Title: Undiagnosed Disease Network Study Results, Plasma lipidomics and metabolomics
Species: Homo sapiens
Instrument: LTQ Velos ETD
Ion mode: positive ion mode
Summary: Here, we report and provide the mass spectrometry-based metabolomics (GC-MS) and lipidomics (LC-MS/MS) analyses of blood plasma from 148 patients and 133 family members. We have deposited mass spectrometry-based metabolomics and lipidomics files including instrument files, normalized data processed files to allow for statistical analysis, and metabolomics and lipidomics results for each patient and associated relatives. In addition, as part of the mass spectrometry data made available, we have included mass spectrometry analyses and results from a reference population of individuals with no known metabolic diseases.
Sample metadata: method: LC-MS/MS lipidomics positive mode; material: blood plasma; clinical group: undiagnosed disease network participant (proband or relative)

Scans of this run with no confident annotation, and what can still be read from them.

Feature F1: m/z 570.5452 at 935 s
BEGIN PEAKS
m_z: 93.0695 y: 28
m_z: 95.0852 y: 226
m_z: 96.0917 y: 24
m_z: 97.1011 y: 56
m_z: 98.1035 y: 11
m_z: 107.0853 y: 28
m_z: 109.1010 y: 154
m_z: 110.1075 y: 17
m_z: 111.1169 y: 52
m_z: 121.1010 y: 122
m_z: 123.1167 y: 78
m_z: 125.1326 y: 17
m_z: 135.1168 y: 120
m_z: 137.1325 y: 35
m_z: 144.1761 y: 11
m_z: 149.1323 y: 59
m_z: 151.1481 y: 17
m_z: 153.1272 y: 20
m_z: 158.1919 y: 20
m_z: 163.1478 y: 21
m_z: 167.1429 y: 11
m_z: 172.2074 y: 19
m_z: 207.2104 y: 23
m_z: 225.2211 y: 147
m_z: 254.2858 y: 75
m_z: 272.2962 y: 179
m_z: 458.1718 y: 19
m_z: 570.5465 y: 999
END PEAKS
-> Fragments with one fitting formula: 163.1478 C12H19+, 153.1272 C10H17O+, 151.1481 C11H19+, 149.1323 C11H17+, 137.1325 C10H17+, 135.1168 C10H15+, 125.1326 C9H17+, 123.1167 C9H15+, 121.1010 C9H13+, 111.1169 C8H15+, 109.1010 C8H13+, 107.0853 C8H11+, 97.1011 C7H13+, 95.0852 C7H11+, 93.0695 C7H9+.

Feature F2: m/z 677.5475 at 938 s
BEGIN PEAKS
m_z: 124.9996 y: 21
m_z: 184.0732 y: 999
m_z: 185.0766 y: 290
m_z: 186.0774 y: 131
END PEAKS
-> Ion formula probably C37H76N2O6P+. The selected precursor is its M+2 isotope peak. Confidence 0.68.

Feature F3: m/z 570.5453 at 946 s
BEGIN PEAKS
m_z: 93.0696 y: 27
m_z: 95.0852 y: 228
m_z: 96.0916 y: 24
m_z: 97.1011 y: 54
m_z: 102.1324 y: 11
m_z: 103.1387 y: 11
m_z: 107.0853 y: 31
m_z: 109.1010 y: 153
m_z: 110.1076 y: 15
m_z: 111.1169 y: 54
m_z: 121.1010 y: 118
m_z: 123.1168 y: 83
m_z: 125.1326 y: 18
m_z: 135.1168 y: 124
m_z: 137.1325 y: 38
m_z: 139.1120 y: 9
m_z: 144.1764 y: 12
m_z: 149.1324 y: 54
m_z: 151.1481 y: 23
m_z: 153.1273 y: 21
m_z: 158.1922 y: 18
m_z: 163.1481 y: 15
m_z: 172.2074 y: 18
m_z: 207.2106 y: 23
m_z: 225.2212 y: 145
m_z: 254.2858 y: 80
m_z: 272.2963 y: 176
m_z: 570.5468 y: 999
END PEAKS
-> Fragments with one fitting formula: 163.1481 C12H19+, 153.1273 C10H17O+, 151.1481 C11H19+, 149.1324 C11H17+, 137.1325 C10H17+, 135.1168 C10H15+, 125.1326 C9H17+, 123.1168 C9H15+, 121.1010 C9H13+, 111.1169 C8H15+, 109.1010 C8H13+, 107.0853 C8H11+, 97.1011 C7H13+, 95.0852 C7H11+, 93.0696 C7H9+.

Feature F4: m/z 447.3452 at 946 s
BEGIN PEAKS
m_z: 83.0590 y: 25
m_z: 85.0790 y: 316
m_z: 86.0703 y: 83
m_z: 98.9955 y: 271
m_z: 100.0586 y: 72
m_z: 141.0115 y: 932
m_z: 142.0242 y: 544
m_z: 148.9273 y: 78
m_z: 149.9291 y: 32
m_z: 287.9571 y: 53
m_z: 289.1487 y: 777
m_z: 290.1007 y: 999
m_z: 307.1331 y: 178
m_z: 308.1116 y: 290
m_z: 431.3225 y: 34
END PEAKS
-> Ion formula probably C28H47O4+. This scan alone may not settle the call. Some main peaks are unassigned, so the spectrum may be mixed.

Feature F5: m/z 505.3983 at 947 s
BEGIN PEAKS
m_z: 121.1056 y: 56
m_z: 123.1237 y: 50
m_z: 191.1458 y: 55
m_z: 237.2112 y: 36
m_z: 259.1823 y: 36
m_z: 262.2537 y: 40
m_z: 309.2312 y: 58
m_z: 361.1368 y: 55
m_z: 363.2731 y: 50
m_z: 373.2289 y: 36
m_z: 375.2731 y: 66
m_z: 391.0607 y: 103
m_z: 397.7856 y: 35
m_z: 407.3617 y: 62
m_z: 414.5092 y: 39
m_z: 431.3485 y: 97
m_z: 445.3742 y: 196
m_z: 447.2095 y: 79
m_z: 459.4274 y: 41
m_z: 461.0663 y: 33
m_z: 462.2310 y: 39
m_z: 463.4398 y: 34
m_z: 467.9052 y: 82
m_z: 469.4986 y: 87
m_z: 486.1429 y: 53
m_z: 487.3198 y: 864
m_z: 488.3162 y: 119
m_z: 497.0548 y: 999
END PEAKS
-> Ion formula probably C30H53N2O4+. This scan alone may not settle the call. Some main peaks are unassigned, so the spectrum may be mixed.

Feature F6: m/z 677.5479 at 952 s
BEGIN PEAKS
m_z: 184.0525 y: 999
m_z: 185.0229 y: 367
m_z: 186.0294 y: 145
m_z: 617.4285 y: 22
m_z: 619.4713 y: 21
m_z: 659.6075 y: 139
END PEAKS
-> Reads as inorganic or metal-containing ion. This scan alone may not settle the call. Confidence 0.73.

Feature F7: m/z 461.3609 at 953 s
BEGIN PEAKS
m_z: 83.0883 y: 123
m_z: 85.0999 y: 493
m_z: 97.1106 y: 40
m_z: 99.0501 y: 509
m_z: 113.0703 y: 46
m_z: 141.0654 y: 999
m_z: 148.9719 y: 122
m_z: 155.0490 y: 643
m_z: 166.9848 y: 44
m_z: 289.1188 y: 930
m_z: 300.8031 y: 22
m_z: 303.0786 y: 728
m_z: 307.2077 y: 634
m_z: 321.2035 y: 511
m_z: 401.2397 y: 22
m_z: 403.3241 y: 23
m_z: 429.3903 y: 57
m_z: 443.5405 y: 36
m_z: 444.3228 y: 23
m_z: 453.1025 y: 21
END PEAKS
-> Ion formula probably C29H49O4+. This scan alone may not settle the call. Some main peaks are unassigned, so the spectrum may be mixed.

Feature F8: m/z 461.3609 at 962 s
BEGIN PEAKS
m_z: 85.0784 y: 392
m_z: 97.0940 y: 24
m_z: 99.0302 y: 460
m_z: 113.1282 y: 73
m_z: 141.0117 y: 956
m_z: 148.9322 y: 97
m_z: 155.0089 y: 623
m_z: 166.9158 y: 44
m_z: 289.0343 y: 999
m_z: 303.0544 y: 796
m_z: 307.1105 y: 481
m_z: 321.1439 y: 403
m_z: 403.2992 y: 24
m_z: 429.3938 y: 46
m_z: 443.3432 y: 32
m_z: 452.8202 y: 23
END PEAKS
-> Ion formula C29H49O4+; adduct and structure open. This scan alone may not settle the call. Some main peaks are unassigned, so the spectrum may be mixed.

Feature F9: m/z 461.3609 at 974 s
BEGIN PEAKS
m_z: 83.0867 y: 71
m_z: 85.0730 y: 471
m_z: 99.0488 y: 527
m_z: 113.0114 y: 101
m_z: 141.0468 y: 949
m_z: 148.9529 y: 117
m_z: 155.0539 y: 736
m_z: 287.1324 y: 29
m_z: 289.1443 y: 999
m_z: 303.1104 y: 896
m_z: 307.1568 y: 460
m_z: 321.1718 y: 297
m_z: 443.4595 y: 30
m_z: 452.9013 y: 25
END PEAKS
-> Ion formula probably C29H49O4+. This scan alone may not settle the call. Some main peaks are unassigned, so the spectrum may be mixed.

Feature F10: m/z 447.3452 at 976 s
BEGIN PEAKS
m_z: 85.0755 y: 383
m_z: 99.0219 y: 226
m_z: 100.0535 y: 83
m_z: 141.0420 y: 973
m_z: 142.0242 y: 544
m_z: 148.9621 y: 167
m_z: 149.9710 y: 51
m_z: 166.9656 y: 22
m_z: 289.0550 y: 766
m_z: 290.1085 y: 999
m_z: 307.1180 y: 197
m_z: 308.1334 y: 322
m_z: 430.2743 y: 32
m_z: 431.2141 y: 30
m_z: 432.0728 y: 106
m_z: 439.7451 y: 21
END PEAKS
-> Ion formula probably C28H47O4+. This scan alone may not settle the call. Some main peaks are unassigned, so the spectrum may be mixed.

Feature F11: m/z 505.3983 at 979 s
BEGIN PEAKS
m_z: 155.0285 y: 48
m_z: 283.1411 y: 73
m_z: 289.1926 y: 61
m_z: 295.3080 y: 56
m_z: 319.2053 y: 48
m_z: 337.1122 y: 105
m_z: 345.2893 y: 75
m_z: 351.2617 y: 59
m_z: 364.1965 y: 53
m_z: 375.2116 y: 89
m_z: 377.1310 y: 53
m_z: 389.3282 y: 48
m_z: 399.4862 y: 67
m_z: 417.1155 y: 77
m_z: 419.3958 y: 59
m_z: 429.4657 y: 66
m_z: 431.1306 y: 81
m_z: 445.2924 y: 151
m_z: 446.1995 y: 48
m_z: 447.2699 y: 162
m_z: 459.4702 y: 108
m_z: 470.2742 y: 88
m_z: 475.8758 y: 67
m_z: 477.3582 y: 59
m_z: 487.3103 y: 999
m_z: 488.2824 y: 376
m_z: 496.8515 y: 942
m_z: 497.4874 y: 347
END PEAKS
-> Ion formula probably C30H53N2O4+. This scan alone may not settle the call. Some main peaks are unassigned, so the spectrum may be mixed.

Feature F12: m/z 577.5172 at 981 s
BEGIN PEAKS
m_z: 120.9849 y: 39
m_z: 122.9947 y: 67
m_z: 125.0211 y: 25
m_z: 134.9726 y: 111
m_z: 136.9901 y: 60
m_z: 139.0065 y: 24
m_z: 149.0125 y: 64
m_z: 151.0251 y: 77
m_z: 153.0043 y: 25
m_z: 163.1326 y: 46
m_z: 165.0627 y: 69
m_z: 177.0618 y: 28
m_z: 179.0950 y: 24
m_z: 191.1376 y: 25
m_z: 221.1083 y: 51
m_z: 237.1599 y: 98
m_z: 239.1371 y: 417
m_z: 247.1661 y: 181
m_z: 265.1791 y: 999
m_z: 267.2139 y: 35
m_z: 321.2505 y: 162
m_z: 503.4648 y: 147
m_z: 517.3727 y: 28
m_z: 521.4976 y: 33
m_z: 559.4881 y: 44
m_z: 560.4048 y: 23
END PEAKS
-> Ion formula C37H69O4+; adduct and structure open. This scan alone may not settle the call.

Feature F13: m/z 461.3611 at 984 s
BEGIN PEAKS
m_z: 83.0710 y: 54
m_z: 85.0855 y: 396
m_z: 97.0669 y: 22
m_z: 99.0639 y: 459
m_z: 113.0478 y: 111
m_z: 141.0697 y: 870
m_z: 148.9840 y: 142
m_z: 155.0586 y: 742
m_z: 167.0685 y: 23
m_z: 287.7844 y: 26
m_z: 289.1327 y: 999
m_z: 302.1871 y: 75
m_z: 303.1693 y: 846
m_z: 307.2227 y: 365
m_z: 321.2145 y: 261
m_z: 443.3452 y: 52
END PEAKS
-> Ion formula probably C29H49O4+. This scan alone may not settle the call. Some main peaks are unassigned, so the spectrum may be mixed.

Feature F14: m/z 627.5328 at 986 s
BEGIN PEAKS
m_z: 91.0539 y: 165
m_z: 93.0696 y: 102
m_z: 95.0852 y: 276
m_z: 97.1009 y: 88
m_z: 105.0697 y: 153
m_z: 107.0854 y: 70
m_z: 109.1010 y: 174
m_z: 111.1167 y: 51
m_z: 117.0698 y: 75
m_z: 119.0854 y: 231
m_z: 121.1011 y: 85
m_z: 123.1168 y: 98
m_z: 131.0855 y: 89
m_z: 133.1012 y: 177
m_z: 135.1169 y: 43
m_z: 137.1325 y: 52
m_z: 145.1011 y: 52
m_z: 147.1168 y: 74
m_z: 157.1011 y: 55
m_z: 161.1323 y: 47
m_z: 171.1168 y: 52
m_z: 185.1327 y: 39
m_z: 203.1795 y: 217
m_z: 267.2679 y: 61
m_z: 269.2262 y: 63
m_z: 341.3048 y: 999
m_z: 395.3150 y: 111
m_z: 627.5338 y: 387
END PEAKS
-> Ion formula probably C41H71O4+.
Peak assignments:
  91.0539 = C7H7+
  93.0696 = C7H9+
  95.0852 = C7H11+
  97.1009 = C7H13+
  105.0697 = C8H9+
  107.0854 = C8H11+
  109.1010 = C8H13+
  111.1167 = C8H15+
  117.0698 = C9H9+
  119.0854 = C9H11+
  121.1011 = C9H13+
  123.1168 = C9H15+
  131.0855 = C10H11+
  133.1012 = C10H13+
  135.1169 = C10H15+
  137.1325 = C10H17+
  145.1011 = C11H13+
  147.1168 = C11H15+
  157.1011 = C12H13+
  161.1323 = C12H17+
  171.1168 = C13H15+
  203.1795 = C15H23+
  267.2679 = C18H35O+
  269.2262 = C20H29+
  341.3048 = C21H41O3+
  395.3150 = C24H43O4+
  627.5338 = C41H71O4+ (precursor)

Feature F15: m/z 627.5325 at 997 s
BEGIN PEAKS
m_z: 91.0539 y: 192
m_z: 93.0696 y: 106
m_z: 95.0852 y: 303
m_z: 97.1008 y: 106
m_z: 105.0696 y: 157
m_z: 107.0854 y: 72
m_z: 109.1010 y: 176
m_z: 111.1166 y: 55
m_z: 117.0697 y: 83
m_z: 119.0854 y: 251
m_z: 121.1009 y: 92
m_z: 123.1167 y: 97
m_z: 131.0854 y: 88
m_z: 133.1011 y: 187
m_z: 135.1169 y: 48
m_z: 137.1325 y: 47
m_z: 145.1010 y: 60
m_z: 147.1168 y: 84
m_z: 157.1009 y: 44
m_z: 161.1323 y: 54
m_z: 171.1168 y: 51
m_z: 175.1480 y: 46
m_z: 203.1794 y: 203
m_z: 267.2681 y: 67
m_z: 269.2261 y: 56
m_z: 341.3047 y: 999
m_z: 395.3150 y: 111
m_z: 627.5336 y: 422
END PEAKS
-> Ion formula probably C41H71O4+.
Peak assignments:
  91.0539 = C7H7+
  93.0696 = C7H9+
  95.0852 = C7H11+
  97.1008 = C7H13+
  105.0696 = C8H9+
  107.0854 = C8H11+
  109.1010 = C8H13+
  111.1166 = C8H15+
  117.0697 = C9H9+
  119.0854 = C9H11+
  121.1009 = C9H13+
  123.1167 = C9H15+
  131.0854 = C10H11+
  133.1011 = C10H13+
  135.1169 = C10H15+
  137.1325 = C10H17+
  145.1010 = C11H13+
  147.1168 = C11H15+
  157.1009 = C12H13+
  161.1323 = C12H17+
  171.1168 = C13H15+
  175.1480 = C13H19+
  203.1794 = C15H23+
  267.2681 = C18H35O+
  269.2261 = C20H29+
  341.3047 = C21H41O3+
  395.3150 = C24H43O4+
  627.5336 = C41H71O4+ (precursor)

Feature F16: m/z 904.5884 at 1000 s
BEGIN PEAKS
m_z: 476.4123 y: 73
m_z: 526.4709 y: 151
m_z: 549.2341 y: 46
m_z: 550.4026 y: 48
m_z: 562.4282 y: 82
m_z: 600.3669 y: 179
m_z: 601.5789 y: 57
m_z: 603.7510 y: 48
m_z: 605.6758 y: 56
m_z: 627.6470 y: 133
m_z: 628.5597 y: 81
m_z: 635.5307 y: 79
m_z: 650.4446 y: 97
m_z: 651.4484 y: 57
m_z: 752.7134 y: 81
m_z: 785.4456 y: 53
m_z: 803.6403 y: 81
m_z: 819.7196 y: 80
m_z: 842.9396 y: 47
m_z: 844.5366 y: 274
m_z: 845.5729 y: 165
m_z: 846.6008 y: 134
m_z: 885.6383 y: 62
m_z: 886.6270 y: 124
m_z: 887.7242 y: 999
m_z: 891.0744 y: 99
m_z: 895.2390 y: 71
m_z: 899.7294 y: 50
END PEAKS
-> Ion formula probably C47H87NO13P+.

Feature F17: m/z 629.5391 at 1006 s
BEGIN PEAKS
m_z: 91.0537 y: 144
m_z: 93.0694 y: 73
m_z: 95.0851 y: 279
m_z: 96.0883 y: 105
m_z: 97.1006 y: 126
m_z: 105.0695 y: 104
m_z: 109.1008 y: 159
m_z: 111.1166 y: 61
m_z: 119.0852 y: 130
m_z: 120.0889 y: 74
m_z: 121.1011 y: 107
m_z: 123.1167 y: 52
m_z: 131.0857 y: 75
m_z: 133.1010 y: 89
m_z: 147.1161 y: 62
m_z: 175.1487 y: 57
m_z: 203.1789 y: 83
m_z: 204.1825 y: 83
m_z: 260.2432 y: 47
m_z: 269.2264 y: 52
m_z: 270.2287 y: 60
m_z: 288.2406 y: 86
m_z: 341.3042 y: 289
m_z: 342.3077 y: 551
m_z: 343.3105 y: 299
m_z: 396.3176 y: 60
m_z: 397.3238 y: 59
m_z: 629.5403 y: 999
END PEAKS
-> Ion formula probably C41H71O4+. Class: Glycerolipids. The selected precursor is its M+2 isotope peak. Confidence 0.85.

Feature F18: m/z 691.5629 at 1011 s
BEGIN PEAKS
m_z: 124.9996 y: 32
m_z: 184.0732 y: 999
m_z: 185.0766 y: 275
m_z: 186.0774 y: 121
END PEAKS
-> Reads as inorganic or metal-containing ion. This scan alone may not settle the call. Confidence 0.78.

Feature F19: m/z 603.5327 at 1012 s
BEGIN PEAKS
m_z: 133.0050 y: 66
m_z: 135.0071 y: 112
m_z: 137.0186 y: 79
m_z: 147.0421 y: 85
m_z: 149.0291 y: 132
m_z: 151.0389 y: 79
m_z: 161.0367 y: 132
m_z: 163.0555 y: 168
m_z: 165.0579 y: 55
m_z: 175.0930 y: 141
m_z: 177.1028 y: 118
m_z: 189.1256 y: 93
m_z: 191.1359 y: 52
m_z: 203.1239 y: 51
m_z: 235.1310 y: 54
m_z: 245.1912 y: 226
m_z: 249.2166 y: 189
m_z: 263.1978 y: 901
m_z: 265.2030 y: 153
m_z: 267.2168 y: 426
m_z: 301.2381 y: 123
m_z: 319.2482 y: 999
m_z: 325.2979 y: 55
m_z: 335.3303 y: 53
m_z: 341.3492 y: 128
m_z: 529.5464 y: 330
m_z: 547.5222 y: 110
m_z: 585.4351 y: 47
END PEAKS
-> Ion formula probably C39H71O4+. Some main peaks are unassigned, so the spectrum may be mixed.
